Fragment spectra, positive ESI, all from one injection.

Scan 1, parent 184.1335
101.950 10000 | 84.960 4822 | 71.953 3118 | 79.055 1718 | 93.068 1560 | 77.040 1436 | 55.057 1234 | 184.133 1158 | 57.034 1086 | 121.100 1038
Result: Ion formula C10H18NO2+; adduct and structure open. Some main peaks are unassigned, so the spectrum may be mixed. tR 178 s.

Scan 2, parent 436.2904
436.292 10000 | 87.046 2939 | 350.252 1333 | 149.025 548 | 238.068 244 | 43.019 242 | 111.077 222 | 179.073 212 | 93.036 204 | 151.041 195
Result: By mass alone: 87.046 C4H7O2+, 43.019 C2H3O+. Candidate ion formulas, none certain: C21H42NO8+ (80% of fragment height); C25H42NO3S+ (86% of fragment height). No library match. tR 182 s.

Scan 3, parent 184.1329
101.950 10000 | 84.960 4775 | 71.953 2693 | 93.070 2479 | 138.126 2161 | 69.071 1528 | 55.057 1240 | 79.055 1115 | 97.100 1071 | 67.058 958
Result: Mass differences fit C3H9NO2 to 93.070. Fragment formulas: 97.100 C7H13+, 93.070 C7H9+, 79.055 C6H7+, 69.071 C5H9+. Ion formula C10H18NO2+; adduct and structure open. Some main peaks are unassigned, so the spectrum may be mixed. tR 199 s.

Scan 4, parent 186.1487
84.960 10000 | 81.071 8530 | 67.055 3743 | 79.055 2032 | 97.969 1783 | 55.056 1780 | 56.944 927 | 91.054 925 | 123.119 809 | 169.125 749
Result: Main product ions: 91.054 C7H7+, 81.071 C6H9+, 79.055 C6H7+, 67.055 C5H7+. Ion formula C10H20NO2+; adduct and structure open. tR 204 s.

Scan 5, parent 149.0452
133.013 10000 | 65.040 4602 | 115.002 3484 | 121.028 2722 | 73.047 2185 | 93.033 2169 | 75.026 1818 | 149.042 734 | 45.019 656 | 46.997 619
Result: By mass alone: 65.040 C5H5+. No confident formula. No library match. tR 209 s.

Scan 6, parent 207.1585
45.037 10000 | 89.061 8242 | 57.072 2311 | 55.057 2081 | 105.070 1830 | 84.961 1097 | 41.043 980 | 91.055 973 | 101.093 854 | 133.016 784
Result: Fragment formulas: 105.070 C8H9+, 89.061 C4H9O2+. [M+H]+ of C10H22O4; best candidate, uncertain: Triethylene glycol monobutyl ether, CCCCOCCOCCOCCO. Some main peaks are unassigned, so the spectrum may be mixed. tR 209 s.

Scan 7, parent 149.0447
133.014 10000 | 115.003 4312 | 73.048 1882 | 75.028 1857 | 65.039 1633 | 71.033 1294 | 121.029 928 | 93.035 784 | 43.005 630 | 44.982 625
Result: By mass alone: 65.039 C5H5+. No confident formula. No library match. tR 212 s.

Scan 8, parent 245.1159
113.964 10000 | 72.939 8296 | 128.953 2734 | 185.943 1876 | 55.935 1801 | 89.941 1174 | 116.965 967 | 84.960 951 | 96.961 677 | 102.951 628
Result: Reads as inorganic or metal-containing ion. tR 212 s.

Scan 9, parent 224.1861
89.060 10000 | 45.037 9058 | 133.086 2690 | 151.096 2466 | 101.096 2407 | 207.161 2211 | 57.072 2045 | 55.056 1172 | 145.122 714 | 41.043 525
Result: Mass differences fit NH3 to 207.161. Likely Triethylene glycol monobutyl ether, CCCCOCCOCCOCCO (C10H22O4, [M+NH4]+). tR 213 s.
Structure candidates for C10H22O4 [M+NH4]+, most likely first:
  Triethylene glycol monobutyl ether, CCCCOCCOCCOCCO 83%
  none of these 17%

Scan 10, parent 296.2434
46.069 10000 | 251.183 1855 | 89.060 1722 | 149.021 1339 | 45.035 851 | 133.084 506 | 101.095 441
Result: By mass alone: 89.060 C4H9O2+, 45.035 C2H5O+. Often a marker: 89.060 (polyethylene glycol unit); isomers are possible. No confident formula. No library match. tR 222 s.

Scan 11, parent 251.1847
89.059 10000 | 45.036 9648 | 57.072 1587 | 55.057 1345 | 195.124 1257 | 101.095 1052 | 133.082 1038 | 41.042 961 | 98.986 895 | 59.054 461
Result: [M+H]+ of C12H26O5; a weak lead is Tetraethyleneglycol monobutyl ether, CCCCOCCOCCOCCOCCO or something close to it. tR 226 s.

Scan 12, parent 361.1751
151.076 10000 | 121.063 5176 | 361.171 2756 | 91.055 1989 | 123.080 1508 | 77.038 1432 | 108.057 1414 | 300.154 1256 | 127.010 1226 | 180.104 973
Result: By mass alone: 91.055 C7H7+. Often a marker: 91.055 (benzyl or tropylium); isomers are possible. No confident formula. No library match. tR 226 s.

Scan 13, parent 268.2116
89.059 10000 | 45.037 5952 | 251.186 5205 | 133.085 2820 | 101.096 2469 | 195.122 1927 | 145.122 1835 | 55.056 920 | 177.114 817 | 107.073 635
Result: Mass differences fit NH3 to 251.186. Assigned ions: 251.186 C12H27O5+, 133.085 C6H13O3+, 101.096 C6H13O+, 89.059 C4H9O2+. Likely Tetraethyleneglycol monobutyl ether, CCCCOCCOCCOCCOCCO (C12H26O5, [M+NH4]+). Likely class: Organooxygen compounds. tR 226 s.
Structure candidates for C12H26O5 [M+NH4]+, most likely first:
  Tetraethyleneglycol monobutyl ether, CCCCOCCOCCOCCOCCO 89%
  none of these 11%

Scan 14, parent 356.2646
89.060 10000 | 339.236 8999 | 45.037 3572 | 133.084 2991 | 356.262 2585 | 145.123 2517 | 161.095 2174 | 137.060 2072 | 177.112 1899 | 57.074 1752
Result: Mass differences fit NH3 to 339.236. Peaks explained: 339.236 C16H35O7+, 145.123 C8H17O2+, 89.060 C4H9O2+. [M+NH4]+ of C16H34O7; best candidate, uncertain: CCCCOCCOCCOCCOCCOCCOCCO. Likely class: Organooxygen compounds. tR 231 s.
Structure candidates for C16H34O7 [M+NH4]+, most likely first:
  CCCCOCCOCCOCCOCCOCCOCCO 61%
  none of these 39%

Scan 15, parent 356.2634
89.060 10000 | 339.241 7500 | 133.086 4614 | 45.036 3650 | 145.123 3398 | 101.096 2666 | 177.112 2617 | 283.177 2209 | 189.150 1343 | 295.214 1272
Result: Main product ions: 283.177 C12H27O7+, 177.112 C8H17O4+, 145.123 C8H17O2+, 133.086 C6H13O3+, 101.096 C6H13O+, 89.060 C4H9O2+. [M+NH4]+ of C16H34O7; best candidate, uncertain: CCCCOCCOCCOCCOCCOCCOCCO. tR 233 s.
Structure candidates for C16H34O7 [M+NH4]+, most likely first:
  CCCCOCCOCCOCCOCCOCCOCCO 63%
  none of these 37%

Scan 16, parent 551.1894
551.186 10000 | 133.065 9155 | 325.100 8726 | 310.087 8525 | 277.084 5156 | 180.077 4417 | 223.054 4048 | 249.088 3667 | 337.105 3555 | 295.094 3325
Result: Candidate ion formulas, none certain: C22H35N2O12S+ (100% of fragment height). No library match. tR 238 s.

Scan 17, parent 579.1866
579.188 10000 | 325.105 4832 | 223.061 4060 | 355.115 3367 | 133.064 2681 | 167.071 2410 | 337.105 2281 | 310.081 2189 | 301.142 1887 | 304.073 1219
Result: Candidate ion formulas, none certain: C31H31O11+ (97% of fragment height). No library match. tR 238 s.

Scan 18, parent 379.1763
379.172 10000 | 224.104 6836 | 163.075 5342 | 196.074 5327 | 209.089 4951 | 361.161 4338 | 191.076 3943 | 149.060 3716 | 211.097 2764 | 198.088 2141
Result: Tentative composition C20H27O7+. This scan alone may not settle the call. tR 241 s.
Structure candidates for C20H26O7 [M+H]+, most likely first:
  4,7,9,9'-Tetrahydroxy-3,3'-dimethoxy-8-O-4'-neolignan, COc1cc(C(O)C(CO)Oc2ccc(CCCO)cc2OC)ccc1O 10%
  none of these 90%

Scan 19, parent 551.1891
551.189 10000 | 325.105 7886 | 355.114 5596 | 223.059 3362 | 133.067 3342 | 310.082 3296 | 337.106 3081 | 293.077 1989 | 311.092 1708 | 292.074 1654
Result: Candidate ion formulas, none certain: C22H35N2O12S+ (100% of fragment height). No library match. tR 241 s.

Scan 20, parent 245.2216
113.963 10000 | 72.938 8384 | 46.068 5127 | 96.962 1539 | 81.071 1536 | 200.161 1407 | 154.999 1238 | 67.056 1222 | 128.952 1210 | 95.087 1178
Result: No confident formula. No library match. tR 245 s.

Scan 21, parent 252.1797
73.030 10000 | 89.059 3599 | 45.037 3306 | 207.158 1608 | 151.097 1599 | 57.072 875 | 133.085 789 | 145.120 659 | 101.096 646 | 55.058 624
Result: Mass differences fit CH3NO to 207.158. Peaks explained: 89.059 C4H9O2+, 73.030 C3H5O2+. [M+NH4]+ of C11H22O5; a weak lead is 2-[2-(2-butoxyethoxy)ethoxy]ethyl formate, CCCCOCCOCCOCCOC=O or something close to it. Likely class: Carboxylic acids and derivatives. tR 248 s.
Structure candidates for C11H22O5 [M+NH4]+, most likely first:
  2-[2-(2-butoxyethoxy)ethoxy]ethyl formate, CCCCOCCOCCOCCOC=O 42%
  none of these 58%

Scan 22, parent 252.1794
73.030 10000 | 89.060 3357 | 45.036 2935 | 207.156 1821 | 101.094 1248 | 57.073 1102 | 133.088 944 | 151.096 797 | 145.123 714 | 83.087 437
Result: Assigned ions: 151.096 C6H15O4+, 89.060 C4H9O2+, 73.030 C3H5O2+. [M+NH4]+ of C11H22O5; a weak lead is 2-[2-(2-butoxyethoxy)ethoxy]ethyl formate, CCCCOCCOCCOCCOC=O or something close to it. tR 252 s.
Structure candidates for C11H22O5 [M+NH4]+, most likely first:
  2-[2-(2-butoxyethoxy)ethoxy]ethyl formate, CCCCOCCOCCOCCOC=O 42%
  none of these 58%

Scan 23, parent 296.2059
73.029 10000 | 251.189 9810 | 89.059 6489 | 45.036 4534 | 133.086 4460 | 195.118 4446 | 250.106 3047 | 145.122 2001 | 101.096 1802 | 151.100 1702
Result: By mass alone: 89.059 C4H9O2+, 73.029 C3H5O2+. Often a marker: 89.059 (polyethylene glycol unit); isomers are possible. No confident formula. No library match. tR 256 s.

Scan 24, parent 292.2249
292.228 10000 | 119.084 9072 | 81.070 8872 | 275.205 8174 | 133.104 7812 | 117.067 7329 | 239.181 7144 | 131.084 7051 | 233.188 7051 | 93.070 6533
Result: Main product ions: 239.181 C18H23+, 233.188 C16H25O+, 131.084 C10H11+, 93.070 C7H9+, 81.070 C6H9+. Tentative composition C18H30NO2+. tR 269 s.

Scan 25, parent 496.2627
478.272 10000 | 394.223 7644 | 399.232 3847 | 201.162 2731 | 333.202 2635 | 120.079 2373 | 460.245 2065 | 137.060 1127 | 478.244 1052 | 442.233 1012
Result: Mass differences fit 2 H2O to 460.245, 3 H2O to 442.233. No confident formula. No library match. tR 269 s.

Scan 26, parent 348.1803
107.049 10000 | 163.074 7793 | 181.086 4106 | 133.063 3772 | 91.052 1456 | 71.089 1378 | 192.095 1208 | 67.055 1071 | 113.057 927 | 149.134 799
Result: Main product ions: 181.086 C10H13O3+, 163.074 C10H11O2+, 149.134 C11H17+, 107.049 C7H7O+, 67.055 C5H7+. [M+NH4]+ of C19H22O5; best candidate, uncertain: OCC(O)COc1ccc(Cc2ccc(OCC3CO3)cc2)cc1. Likely class: Benzene and substituted derivatives. tR 270 s.
Structure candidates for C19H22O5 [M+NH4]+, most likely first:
  OCC(O)COc1ccc(Cc2ccc(OCC3CO3)cc2)cc1 59%
  none of these 41%

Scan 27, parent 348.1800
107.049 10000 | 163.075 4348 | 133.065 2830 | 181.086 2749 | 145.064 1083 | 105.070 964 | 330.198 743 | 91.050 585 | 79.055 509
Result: Peaks explained: 181.086 C10H13O3+, 163.075 C10H11O2+, 133.065 C9H9O+, 107.049 C7H7O+. [M+NH4]+ of C19H22O5; best candidate, uncertain: OCC(O)COc1ccc(Cc2ccc(OCC3CO3)cc2)cc1. Likely class: Benzene and substituted derivatives. tR 276 s.
Structure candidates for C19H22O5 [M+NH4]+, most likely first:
  OCC(O)COc1ccc(Cc2ccc(OCC3CO3)cc2)cc1 60%
  none of these 40%

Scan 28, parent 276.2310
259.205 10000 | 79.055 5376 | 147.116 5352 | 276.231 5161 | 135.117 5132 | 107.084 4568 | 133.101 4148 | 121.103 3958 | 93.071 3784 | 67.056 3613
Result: Mass differences fit NH3 to 259.205. Fragment formulas: 259.205 C18H27O+, 147.116 C11H15+, 79.055 C6H7+. Tentative composition C18H30NO+. tR 278 s.

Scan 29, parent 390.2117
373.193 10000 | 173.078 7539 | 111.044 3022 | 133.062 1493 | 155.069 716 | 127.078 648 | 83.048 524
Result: Tentative composition C18H32NO8+. This ion alone may not settle the call. Some main peaks are unassigned, so the spectrum may be mixed. tR 282 s.

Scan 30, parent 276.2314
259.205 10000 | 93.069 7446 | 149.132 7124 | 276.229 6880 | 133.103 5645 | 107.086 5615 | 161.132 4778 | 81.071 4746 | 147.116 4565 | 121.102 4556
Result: Mass differences fit NH3 to 259.205. Candidate ion formulas, none certain: C18H30NO+ (68% of fragment height). If right, neutral C18H29NO, [M+H]+. Assuming C18H30NO+: peaks explained: 259.205 C18H27O+, 149.132 C11H17+, 107.086 C8H11+, 93.069 C7H9+. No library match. tR 284 s.

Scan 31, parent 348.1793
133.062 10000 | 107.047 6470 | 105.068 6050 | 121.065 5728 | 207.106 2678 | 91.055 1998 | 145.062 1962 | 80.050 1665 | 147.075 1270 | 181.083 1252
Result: Ion formula C19H26NO5+; adduct and structure open. This scan alone may not settle the call. Some main peaks are unassigned, so the spectrum may be mixed. tR 286 s.

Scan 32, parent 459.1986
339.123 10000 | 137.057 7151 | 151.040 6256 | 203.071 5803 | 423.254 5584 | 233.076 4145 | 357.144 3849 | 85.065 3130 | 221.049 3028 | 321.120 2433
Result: Tentative composition C25H31O8+. This ion alone may not settle the call. tR 290 s.

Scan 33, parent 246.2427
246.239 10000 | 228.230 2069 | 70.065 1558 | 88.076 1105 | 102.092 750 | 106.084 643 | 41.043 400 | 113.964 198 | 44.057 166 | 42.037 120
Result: By mass alone: 88.076 C4H10NO+. No confident formula. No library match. tR 291 s.

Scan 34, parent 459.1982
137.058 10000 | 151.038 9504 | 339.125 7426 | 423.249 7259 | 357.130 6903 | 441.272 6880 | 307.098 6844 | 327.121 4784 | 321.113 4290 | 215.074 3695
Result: Tentative composition C25H31O8+. This ion alone may not settle the call. tR 292 s.

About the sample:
Source given for the study: unidentified soil organisms
MS platform: TripleTOF 5600
Sample: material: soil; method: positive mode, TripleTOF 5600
Dataset: Nitrogen deposition soil samples
